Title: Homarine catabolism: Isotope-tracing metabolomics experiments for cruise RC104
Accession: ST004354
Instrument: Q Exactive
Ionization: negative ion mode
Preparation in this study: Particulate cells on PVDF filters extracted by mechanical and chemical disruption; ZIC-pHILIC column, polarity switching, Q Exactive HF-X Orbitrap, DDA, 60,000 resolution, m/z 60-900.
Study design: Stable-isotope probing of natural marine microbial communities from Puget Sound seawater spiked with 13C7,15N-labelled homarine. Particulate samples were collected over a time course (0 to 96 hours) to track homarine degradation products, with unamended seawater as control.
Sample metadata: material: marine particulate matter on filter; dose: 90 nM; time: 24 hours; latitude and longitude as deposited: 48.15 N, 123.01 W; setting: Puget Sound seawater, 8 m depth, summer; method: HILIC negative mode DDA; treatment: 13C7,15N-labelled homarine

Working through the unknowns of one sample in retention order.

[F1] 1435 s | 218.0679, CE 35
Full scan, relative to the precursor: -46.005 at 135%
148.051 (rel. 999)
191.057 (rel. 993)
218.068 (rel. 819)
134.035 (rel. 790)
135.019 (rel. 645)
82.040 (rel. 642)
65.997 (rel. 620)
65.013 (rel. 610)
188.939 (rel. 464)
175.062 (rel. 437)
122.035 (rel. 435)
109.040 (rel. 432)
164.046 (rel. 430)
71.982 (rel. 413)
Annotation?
Small ions: 122.035 C5H4N3O-, 109.040 C5H5N2O-, 82.040 C3H4N3-. No confident formula. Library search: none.

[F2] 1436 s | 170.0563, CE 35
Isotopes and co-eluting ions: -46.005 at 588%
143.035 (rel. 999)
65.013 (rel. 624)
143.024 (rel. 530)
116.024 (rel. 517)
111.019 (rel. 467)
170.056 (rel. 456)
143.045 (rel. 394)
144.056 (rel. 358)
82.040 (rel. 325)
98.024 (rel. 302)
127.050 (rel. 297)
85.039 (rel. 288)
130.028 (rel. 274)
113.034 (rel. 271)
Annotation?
Losses from the precursor: HCN to 143.045, HNCO to 127.050, 3 H2O to 116.024. Small ions: 143.045 C5H7N2O3-, 127.050 C5H7N2O2-, 113.034 C4H5N2O2-, 111.019 C4H3N2O2-, 98.024 C4H4NO2-, 85.039 C3H5N2O-, 82.040 C3H4N3-. No confident formula. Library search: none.

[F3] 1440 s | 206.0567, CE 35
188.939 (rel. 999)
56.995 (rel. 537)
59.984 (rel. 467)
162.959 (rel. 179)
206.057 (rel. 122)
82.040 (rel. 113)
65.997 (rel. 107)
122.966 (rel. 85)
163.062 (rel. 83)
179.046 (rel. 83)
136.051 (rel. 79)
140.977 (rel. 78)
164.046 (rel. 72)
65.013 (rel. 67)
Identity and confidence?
Small ions: 82.040 C3H4N3-. No confident formula. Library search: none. The spectrum may be mixed.

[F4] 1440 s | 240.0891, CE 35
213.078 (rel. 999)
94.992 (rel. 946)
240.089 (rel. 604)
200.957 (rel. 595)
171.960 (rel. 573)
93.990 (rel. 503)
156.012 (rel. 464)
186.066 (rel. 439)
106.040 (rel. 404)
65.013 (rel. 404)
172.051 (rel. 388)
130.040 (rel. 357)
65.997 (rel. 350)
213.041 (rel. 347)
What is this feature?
Small ions: 130.040 C7H4N3-, 106.040 C5H4N3-. No confident formula. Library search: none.

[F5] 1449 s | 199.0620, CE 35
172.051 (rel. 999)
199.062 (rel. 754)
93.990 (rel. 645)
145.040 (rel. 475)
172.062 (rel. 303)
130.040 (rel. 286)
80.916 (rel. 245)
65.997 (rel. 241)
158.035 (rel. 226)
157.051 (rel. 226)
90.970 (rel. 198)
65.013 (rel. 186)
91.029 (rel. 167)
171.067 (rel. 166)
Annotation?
Small ions: 130.040 C7H4N3-, 91.029 C5H3N2-. No confident formula. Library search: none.

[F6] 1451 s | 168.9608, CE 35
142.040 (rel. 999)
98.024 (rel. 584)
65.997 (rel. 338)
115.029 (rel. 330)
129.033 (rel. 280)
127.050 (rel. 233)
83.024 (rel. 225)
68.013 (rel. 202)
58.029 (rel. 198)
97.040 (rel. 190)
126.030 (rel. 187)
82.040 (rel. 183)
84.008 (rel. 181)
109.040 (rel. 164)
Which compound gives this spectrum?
No confident formula. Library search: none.

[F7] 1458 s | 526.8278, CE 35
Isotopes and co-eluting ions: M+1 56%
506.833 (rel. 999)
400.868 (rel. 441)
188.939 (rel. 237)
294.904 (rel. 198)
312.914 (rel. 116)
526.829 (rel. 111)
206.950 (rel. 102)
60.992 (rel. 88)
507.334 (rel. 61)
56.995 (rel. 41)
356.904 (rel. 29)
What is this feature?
Likely inorganic or metal-containing ion. Estimated probability 0.80.

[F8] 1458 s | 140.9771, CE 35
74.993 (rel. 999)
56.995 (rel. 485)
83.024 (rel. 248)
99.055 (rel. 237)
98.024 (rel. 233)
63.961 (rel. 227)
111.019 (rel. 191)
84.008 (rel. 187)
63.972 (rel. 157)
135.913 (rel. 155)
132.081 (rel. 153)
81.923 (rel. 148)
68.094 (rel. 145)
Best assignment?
No confident formula. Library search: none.

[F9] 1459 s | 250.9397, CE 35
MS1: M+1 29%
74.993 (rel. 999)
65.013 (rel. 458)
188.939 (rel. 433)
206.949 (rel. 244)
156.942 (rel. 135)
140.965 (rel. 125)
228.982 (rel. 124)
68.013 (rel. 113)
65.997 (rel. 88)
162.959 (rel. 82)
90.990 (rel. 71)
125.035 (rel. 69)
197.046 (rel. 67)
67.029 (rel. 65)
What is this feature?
No confident formula. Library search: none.

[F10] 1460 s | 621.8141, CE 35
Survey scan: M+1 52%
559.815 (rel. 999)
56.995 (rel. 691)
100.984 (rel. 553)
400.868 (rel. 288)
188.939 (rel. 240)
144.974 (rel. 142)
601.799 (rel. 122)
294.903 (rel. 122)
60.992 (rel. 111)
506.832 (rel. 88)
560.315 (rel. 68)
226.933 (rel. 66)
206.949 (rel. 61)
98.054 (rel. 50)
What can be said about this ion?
Likely inorganic or metal-containing ion. Estimated probability 0.65.

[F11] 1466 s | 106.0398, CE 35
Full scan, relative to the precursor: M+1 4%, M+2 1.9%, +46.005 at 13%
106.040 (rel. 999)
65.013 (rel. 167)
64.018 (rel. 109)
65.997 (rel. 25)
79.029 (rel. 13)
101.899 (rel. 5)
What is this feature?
Small ions: 79.029 C4H3N2-, 64.018 C4H2N-. No confident formula. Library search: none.

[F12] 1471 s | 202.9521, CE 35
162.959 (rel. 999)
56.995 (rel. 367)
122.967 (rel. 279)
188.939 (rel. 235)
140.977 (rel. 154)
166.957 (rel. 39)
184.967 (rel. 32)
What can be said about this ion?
Likely inorganic or metal-containing ion. Estimated probability 0.80.

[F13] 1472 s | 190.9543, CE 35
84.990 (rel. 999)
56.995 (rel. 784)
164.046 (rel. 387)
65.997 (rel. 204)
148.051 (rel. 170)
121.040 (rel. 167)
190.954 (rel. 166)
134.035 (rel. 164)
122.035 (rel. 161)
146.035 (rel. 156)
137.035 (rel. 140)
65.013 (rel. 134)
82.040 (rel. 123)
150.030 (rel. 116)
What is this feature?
No confident formula. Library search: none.

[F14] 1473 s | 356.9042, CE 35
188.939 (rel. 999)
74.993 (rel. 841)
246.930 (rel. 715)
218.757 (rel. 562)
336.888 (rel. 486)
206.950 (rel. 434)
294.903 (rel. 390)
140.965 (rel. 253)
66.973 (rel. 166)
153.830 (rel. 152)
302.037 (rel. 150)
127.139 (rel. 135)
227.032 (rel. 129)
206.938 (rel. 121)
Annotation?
Likely inorganic or metal-containing ion. Estimated probability 0.80.

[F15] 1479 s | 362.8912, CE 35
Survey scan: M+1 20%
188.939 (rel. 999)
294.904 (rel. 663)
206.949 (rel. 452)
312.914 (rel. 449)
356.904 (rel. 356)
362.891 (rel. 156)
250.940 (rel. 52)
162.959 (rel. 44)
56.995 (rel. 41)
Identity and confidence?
Likely inorganic or metal-containing ion. Estimated probability 0.80.
